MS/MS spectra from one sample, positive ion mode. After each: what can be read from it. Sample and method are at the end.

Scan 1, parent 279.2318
79.054|19 (C6H7+),81.070|82 (C6H9+ (C12H22O2 lost)),91.054|16 (C7H7+ (C11H24O2 lost)),93.070|21 (C7H9+ (C11H22O2 lost)),95.085|100 (C7H11+ (C11H20O2 lost)),107.086|17 (C8H11+ (C10H20O2 lost)),109.101|37 (C8H13+ (C10H18O2 lost)),121.101|15 (C9H13+ (C9H18O2 lost)),123.117|15 (C9H15+ (C9H16O2 lost)),135.117|12 (C10H15+ (C8H16O2 lost)),161.132|12 (C12H17+ (C6H14O2 lost)),260.107|48,277.216|19,279.232|60 (C18H31O2+ (precursor))
Annotation: Likely the lipid FA 18:3 (C18H30O2, [M+H]+). (p = 0.79). Retention 8.7 min.

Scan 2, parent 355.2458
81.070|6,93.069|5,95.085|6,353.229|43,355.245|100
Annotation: The ion is C18H36NaO5+. This ion alone may not settle the call. Retention 7.7 min.

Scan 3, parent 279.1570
79.054|8 (C6H7+),81.070|9 (C6H9+ (C8H15NaO4 lost)),91.054|6 (C7H7+ (C7H17NaO4 lost)),93.070|11 (C7H9+ (C7H15NaO4 lost)),95.085|8 (C7H11+ (C7H13NaO4 lost)),107.086|10 (C8H11+ (C6H13NaO4 lost)),109.101|6 (C8H13+ (C6H11NaO4 lost)),121.102|6 (C9H13+ (C5H11NaO4 lost)),135.116|15 (C10H15+ (C4H9NaO4 lost)),144.081|7,199.086|6,277.135|14,277.217|33,279.157|100 (C14H24NaO4+ (precursor))
Annotation: Ion formula probably C14H24NaO4+. (p = 0.61). Retention 8.4 min.

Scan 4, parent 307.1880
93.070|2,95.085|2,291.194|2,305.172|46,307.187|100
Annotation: Ion formula probably C16H28NaO4+. Retention 8.5 min.

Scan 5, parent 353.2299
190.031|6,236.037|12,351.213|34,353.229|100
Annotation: Ion formula probably C18H34NaO5+. Retention 7.6 min.

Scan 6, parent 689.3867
72.079|6,112.112|100 (C7H14N+),113.116|6,187.107|5 (C8H15N2O3+),197.201|9 (C12H25N2+),225.196|94 (C13H25N2O+),226.199|9,253.192|31,310.213|8 (C16H28N3O3+),312.155|14 (C14H22N3O5+),425.240|16,524.307|12 (C25H42N5O7+ (C9H11NO2 lost)),525.312|5,689.386|81 (C34H53N6O9+ (precursor))
Annotation: Ion C34H53N6O9+, likely [M+H]+ of C34H52N6O9; structure open. (p = 0.84). Retention 7.3 min.

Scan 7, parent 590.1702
153.996|42 (C6H4NO2S+),172.006|21 (C6H6NO3S+),227.083|4,244.108|11 (C13H14N3O2+),255.058|10 (C14H11N2OS+),273.069|100,274.073|16,275.067|4,290.114|14 (C14H16N3O4+),301.064|25,302.068|5,335.219|4,544.166|4,590.169|11 (C29H28N5O7S+ (precursor))
Annotation: Ion formula probably C29H28N5O7S+. (p = 0.61). Retention 8.9 min.

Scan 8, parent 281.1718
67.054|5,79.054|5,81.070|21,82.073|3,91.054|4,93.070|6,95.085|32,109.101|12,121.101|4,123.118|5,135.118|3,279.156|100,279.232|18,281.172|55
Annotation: Ion C14H26NaO4+, likely [M+Na]+ of C14H26O4; structure open. Retention 7.5 min.

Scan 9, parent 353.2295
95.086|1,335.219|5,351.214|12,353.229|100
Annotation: Ion formula probably C18H34NaO5+. Retention 8.6 min.

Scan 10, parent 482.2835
349.210|6 (C17H30N2NaO4+ (C5H11NO3 lost)),367.219|4,375.227|5 (C21H31N2O4+ (CH10NNaO3 lost)),393.236|22 (C19H34N2NaO5+ (C3H7NO2 lost)),394.239|5,411.248|15 (C21H35N2O6+ (CH6NNaO lost)),464.273|9 (C22H39N3NaO6+ (H2O lost)),482.284|100 (C22H41N3NaO7+ (precursor))
Annotation: Ion C22H41N3NaO7+, likely [M+Na]+ of C22H41N3O7; structure open. (p = 0.88). Retention 7.2 min.

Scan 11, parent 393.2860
209.127|5,275.176|6 (C16H23N2O2+ (C5H14N2O lost)),292.203|10,293.188|10,302.186|16,376.259|100 (C21H34N3O3+ (NH3 lost)),377.263|15
Annotation: Tentatively CC(C)(C)C(=O)Nc1cc(NC(=O)C(C)(C)C)cc(NC(=O)C(C)(C)C)c1 (C21H33N3O3, [M+NH4]+). Class: Benzene and substituted derivatives. (p = 0.67). Retention 9.5 min.
Structure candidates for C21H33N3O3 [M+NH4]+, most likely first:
  CC(C)(C)C(=O)Nc1cc(NC(=O)C(C)(C)C)cc(NC(=O)C(C)(C)C)c1 0.67
  N-[3,5-bis(2-methylbutanoylamino)phenyl]-2-methylbutanamide, CCC(C)C(=O)Nc1cc(NC(=O)C(C)CC)cc(NC(=O)C(C)CC)c1 0.05
  none of these 0.28

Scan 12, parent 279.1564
67.054|1 (C5H7+),79.054|1 (C6H7+),81.070|4 (C6H9+ (C8H15NaO4 lost)),93.070|1 (C7H9+ (C7H15NaO4 lost)),95.085|3 (C7H11+ (C7H13NaO4 lost)),107.085|1 (C8H11+ (C6H13NaO4 lost)),109.101|1 (C8H13+ (C6H11NaO4 lost)),121.101|1 (C9H13+ (C5H11NaO4 lost)),135.116|1 (C10H15+ (C4H9NaO4 lost)),149.023|1,235.167|1 (C13H24NaO2+ (CO2 lost)),261.220|1,277.214|1,279.156|100 (C14H24NaO4+ (precursor))
Annotation: Ion C14H24NaO4+, likely [M+Na]+ of C14H24O4; structure open. (p = 0.83). Retention 7.4 min.

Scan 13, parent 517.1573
163.148|5 (C12H19+),181.086|68 (C10H13O3+),181.158|8 (C12H21O+),182.089|7,232.097|12 (C13H14NO3+),241.179|13,254.042|9 (C10H12N3OS2+),259.190|8,302.028|12,317.052|100 (C14H13N4OS2+),318.056|18,319.052|7 (C10H15N4O4S2+ (C14H14O lost)),485.132|5,517.155|86 (C24H29N4O5S2+ (precursor))
Annotation: Ion formula probably C24H29N4O5S2+. (p = 0.77). Retention 7.4 min.

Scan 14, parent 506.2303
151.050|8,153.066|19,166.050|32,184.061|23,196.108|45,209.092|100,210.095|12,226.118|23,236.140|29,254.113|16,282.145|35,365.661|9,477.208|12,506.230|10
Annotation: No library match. Formula: undetermined. By mass alone: 153.066 C7H9N2O2+. Retention 7.6 min.

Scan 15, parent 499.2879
203.053|3 (C6H12NaO6+),319.224|3 (C18H32NaO3+ (C6H12O6 lost)),499.287|100 (C24H44NaO9+ (precursor))
Annotation: Ion C24H44NaO9+, likely [M+Na]+ of C24H44O9; structure open. Class: Fatty Acyls. (p = 0.97). Retention 8.0 min.

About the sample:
Organism or sample type: Burkholderia cenocepacia
Mass spectrometer: impact II
Preparation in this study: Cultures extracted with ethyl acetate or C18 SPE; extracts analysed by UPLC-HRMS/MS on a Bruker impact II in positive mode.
This injection: method: positive mode, impact II; medium: synthetic CF sputum medium (SCFM2); strain: K56-2; genotype: hmgA mutant (pyomelanin-producing)
Dataset: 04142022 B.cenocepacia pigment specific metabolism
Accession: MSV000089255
